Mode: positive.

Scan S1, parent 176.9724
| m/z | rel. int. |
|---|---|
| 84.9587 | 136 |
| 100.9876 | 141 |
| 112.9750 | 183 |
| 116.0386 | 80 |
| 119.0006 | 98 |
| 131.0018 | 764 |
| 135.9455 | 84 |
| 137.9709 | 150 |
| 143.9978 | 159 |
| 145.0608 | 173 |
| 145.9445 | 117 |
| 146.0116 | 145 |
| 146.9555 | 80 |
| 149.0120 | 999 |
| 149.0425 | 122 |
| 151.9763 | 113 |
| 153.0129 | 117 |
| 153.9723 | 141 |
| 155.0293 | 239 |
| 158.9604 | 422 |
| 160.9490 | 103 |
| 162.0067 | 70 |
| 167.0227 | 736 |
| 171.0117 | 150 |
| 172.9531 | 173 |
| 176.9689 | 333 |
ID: Best ion formula, uncertain: CH7O6P2+. This scan alone may not settle the call. Much of the strong signal is not assigned to this ion. Retention time: 13.7 min.

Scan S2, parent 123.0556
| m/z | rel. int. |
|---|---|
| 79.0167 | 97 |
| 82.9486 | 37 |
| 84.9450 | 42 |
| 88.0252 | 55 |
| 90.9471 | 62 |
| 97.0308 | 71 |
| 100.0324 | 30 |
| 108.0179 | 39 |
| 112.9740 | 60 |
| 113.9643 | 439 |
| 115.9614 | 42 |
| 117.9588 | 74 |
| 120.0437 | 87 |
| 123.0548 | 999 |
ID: Best ion formula, uncertain: C6H7N2O+. Retention time: 13.4 min.

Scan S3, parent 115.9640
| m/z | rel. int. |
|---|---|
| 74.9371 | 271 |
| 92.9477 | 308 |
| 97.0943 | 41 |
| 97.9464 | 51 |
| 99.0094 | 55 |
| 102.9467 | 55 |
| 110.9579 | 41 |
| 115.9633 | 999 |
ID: Likely inorganic or metal-containing ion. Retention time: 13.3 min.

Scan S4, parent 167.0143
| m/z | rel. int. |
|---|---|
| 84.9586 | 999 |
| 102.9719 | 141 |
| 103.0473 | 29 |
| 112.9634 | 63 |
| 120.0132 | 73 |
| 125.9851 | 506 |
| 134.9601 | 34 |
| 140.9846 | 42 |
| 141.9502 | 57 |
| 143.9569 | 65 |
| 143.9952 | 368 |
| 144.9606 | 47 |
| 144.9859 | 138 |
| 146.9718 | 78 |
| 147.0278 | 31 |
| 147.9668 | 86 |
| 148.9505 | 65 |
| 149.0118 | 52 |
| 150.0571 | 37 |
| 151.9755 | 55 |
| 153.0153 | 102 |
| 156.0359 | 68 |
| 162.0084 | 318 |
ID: Likely manganese adduct ion: MnC6H10NO+. Retention time: 13.7 min.

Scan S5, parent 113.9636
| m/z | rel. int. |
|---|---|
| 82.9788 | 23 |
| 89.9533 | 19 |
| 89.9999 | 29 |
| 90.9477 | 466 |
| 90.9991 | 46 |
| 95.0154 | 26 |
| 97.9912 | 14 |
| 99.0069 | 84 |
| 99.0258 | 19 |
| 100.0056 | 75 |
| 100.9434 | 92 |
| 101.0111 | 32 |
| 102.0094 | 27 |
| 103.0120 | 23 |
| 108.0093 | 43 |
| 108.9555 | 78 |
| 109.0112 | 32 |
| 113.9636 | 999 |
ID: Likely inorganic or metal-containing ion. Retention time: 13.4 min.

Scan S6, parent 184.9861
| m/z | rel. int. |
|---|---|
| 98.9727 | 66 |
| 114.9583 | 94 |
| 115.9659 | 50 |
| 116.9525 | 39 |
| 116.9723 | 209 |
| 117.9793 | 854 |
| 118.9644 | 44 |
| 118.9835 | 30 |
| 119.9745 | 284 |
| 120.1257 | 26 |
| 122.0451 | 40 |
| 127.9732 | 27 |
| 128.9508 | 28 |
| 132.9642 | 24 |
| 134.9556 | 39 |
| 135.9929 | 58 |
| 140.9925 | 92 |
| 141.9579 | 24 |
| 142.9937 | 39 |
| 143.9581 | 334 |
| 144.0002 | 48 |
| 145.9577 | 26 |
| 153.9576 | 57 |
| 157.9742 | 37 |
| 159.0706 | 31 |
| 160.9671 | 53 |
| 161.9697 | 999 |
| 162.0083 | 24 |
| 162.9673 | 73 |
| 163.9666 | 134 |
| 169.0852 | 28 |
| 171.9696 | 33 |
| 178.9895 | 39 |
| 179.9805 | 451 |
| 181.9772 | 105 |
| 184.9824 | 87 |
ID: Likely inorganic or metal-containing ion. Retention time: 13.3 min.

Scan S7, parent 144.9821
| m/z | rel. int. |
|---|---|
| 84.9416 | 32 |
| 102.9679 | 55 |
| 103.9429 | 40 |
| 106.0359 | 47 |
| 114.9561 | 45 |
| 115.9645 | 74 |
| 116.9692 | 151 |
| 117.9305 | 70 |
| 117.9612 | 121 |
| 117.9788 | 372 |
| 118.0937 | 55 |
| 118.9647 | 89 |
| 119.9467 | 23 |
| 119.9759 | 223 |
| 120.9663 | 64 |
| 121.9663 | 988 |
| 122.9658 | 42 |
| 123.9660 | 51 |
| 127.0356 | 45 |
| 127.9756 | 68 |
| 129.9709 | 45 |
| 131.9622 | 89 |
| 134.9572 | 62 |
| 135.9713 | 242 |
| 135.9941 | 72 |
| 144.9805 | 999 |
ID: Likely inorganic or metal-containing ion. Retention time: 13.3 min.

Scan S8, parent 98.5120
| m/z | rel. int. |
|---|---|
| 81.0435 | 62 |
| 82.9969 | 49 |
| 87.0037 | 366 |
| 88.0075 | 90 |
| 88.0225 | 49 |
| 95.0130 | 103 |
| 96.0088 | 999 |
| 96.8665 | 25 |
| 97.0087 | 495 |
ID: Formula: undetermined. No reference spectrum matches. Retention time: 13.4 min.

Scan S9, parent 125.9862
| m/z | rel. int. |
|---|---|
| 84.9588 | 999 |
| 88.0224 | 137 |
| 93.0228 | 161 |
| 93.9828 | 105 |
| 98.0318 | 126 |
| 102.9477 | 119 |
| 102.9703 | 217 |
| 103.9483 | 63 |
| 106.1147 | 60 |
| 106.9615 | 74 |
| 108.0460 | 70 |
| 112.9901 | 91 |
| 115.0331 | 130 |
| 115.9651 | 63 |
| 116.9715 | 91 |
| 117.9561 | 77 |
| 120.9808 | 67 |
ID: Likely inorganic or metal-containing ion. This scan alone may not settle the call. Retention time: 13.7 min.

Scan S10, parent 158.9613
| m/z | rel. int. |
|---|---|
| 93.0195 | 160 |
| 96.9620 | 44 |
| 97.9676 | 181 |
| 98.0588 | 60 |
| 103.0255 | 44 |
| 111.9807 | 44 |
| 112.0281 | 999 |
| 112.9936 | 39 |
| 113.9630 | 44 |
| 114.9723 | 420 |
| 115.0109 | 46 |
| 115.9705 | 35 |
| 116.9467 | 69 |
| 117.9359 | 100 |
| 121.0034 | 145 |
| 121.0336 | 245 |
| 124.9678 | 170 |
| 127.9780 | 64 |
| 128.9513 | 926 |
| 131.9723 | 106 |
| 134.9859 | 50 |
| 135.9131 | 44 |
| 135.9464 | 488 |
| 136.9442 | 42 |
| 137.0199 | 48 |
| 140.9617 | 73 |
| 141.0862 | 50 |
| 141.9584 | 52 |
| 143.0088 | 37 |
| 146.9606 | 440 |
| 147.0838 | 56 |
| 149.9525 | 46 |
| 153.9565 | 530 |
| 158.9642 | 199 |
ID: Likely inorganic or metal-containing ion. Retention time: 13.8 min.

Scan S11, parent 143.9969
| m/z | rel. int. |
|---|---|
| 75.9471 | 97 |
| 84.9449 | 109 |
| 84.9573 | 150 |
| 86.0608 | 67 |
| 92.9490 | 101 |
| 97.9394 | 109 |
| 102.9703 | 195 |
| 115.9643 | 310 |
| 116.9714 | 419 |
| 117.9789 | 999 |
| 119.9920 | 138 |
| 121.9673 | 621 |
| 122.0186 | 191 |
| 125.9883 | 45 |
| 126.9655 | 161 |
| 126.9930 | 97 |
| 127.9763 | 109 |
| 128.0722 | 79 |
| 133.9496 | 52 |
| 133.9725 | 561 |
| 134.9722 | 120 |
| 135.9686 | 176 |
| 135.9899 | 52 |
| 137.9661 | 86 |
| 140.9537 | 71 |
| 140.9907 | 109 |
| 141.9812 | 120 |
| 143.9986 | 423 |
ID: Likely inorganic or metal-containing ion. Retention time: 13.3 min.

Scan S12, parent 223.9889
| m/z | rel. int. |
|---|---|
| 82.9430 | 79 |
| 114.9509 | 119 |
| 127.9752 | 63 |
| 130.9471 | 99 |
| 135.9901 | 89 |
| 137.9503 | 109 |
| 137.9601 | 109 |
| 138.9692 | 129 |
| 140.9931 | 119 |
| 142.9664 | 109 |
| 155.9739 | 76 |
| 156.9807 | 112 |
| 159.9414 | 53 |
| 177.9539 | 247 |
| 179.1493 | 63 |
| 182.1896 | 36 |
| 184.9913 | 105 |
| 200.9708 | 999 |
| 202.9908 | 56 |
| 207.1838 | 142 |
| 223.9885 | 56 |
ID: Likely inorganic or metal-containing ion. This scan alone may not settle the call. Retention time: 13.1 min.

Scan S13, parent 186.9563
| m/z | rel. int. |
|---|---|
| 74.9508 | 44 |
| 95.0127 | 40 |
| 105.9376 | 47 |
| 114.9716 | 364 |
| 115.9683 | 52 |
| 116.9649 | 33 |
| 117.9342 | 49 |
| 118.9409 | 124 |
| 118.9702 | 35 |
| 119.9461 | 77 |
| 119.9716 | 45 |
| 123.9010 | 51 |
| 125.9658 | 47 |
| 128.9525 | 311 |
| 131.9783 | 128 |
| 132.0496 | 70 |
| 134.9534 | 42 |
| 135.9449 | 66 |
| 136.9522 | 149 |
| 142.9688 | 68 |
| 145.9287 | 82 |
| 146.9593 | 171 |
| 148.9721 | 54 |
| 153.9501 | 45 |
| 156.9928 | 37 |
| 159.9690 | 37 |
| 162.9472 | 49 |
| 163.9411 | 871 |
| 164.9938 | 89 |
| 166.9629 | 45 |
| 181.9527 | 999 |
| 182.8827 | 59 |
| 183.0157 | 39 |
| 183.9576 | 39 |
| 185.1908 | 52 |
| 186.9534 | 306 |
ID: Likely inorganic or metal-containing ion. Retention time: 13.8 min.

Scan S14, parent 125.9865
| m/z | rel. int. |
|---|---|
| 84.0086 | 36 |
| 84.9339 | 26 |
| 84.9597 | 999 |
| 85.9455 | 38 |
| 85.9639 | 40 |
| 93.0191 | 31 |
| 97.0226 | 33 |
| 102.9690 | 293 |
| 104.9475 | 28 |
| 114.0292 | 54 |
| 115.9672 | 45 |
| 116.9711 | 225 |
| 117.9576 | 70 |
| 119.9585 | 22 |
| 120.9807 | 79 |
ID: Likely inorganic or metal-containing ion. Retention time: 13.4 min.

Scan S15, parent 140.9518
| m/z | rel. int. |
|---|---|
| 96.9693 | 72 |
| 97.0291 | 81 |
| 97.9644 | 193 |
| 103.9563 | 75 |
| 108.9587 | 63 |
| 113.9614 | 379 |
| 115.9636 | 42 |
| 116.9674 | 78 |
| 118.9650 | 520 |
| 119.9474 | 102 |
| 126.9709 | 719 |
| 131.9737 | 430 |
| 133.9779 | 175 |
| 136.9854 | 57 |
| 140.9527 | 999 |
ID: Likely inorganic or metal-containing ion. This scan alone may not settle the call. Retention time: 13.4 min.

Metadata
Organism or sample type: Mus musculus
Acquired on: maXis
Sample: material: liver; treatment: saline, Streptococcus
Project: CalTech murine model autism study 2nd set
